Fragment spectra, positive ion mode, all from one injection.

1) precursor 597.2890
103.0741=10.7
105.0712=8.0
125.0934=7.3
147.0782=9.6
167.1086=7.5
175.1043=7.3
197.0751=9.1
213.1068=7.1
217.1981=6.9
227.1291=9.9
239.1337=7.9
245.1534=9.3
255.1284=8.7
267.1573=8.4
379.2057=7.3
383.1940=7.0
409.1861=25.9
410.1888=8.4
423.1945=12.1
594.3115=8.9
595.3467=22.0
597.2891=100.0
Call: Composition C28H46NaO12+; not identified further. Another ion of the same compound would help confirm this. RT = 5.2 min

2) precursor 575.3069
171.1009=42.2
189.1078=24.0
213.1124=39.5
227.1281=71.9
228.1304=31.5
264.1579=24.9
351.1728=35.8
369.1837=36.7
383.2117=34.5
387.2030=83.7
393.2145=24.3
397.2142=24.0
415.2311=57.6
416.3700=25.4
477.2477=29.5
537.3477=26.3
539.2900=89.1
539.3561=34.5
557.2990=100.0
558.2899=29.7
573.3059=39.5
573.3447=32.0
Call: Composition C28H47O12+; not identified further. A better scan would help confirm this. RT = 5.3 min

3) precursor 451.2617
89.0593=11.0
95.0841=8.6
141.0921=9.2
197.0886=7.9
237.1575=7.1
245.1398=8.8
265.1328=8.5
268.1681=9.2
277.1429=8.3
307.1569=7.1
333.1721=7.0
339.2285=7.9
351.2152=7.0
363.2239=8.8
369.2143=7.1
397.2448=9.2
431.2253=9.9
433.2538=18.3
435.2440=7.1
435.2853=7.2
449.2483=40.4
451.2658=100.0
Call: Fragments with one fitting formula: 89.0593 C4H9O2+. RT = 4.0 min

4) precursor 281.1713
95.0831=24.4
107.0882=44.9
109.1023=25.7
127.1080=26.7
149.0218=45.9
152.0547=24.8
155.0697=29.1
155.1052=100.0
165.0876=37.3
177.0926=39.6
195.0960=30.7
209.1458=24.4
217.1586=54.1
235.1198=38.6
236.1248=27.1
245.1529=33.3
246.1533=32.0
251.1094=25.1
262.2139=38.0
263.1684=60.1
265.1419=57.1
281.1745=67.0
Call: Unknown. RT = 4.2 min

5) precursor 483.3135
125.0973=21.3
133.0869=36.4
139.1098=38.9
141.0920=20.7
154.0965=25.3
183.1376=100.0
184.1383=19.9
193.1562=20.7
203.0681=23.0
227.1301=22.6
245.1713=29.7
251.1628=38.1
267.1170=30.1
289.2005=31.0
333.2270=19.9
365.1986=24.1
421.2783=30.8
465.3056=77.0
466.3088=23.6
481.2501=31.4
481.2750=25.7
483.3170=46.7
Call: Fragments with one fitting formula: 141.0920 C8H13O2+, 133.0869 C6H13O3+. RT = 4.3 min

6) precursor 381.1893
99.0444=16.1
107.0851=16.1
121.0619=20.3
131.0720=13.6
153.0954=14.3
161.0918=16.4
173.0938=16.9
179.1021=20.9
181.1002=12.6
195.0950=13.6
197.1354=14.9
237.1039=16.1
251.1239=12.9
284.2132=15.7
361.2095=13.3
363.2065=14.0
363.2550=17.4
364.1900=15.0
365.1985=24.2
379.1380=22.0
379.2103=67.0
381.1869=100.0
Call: Fragments with one fitting formula: 161.0918 C6H13N2O3+, 107.0851 C8H11+, 99.0444 C5H7O2+. RT = 4.2 min

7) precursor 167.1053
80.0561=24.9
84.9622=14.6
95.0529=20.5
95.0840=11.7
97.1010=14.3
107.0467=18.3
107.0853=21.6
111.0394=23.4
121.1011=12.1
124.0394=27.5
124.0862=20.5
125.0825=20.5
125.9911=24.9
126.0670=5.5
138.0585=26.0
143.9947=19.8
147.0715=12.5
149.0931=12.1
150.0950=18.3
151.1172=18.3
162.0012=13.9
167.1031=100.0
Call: Fragments with one fitting formula: 124.0862 C6H10N3+, 121.1011 C9H13+, 107.0853 C8H11+, 97.1010 C7H13+. RT = 5.3 min

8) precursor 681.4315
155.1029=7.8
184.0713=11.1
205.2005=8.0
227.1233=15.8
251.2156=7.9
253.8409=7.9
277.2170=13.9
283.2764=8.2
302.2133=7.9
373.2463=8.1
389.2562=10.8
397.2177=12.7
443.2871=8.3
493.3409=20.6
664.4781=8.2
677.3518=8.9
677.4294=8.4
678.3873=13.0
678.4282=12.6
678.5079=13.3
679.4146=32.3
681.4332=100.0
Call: Unknown. RT = 7.2 min

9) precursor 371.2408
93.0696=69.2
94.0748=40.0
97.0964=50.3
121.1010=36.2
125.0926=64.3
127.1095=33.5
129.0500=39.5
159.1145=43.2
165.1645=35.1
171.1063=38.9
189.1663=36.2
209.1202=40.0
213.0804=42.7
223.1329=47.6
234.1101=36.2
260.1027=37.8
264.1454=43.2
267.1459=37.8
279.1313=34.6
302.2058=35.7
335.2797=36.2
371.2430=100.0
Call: Tentative composition C20H35O6+. A better scan would help confirm this. Some main peaks are unassigned, so the spectrum may be mixed. RT = 5.8 min

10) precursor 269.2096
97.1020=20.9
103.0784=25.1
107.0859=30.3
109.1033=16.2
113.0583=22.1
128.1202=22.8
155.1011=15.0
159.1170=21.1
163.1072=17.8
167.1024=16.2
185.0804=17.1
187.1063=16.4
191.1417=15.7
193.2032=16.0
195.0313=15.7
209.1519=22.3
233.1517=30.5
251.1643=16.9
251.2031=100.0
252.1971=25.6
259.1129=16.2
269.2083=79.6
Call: Fragments with one fitting formula: 107.0859 C8H11+. RT = 5.0 min

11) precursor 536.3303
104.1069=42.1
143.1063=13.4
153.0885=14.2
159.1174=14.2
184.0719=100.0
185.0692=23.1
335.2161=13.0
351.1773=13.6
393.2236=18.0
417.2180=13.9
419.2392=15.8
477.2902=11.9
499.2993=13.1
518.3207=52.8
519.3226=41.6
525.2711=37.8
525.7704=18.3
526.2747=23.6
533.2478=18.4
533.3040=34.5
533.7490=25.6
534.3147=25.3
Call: Mass differences fit H2O to 518.3207. Fragments with one fitting formula: 159.1174 C12H15+, 104.1069 C5H14NO+. RT = 5.1 min

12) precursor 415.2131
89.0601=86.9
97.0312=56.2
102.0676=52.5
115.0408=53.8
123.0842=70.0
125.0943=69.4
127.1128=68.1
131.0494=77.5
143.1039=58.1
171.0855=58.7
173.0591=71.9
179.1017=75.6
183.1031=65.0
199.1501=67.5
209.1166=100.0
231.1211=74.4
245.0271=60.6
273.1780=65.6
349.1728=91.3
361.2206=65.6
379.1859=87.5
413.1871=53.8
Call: Tentative composition C24H31O6+. A better scan would help confirm this. Some main peaks are unassigned, so the spectrum may be mixed. RT = 4.0 min

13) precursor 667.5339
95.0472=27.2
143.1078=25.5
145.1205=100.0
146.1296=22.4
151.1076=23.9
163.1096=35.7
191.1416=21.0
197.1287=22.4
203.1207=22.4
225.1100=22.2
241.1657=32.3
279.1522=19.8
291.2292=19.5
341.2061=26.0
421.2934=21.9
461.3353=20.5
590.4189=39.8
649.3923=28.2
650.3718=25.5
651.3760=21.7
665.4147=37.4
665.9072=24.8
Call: Fragments with one fitting formula: 151.1076 C5H15N2O3+, 146.1296 C6H16N3O+. RT = 6.2 min

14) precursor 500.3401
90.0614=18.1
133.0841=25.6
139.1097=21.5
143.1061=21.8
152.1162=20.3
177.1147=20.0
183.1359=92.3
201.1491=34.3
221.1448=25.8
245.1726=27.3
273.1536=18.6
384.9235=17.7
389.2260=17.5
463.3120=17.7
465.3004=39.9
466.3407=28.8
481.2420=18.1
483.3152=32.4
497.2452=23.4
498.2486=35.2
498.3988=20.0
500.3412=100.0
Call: Mass differences fit NH3 to 483.3152, H2O + NH3 to 465.3004. RT = 4.3 min

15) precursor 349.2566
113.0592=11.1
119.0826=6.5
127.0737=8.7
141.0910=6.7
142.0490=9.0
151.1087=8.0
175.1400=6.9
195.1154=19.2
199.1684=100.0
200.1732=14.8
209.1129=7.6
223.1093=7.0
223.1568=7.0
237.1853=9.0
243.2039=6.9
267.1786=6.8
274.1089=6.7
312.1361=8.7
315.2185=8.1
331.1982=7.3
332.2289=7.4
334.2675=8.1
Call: Unknown. RT = 6.0 min

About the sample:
Listed for the study as a whole: Homo sapiens, environmental samples
Instrument: maXis
Preparation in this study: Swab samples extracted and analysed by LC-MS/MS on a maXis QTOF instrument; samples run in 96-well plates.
Material: house wall surface
Title: Amazon skin and environmental samples
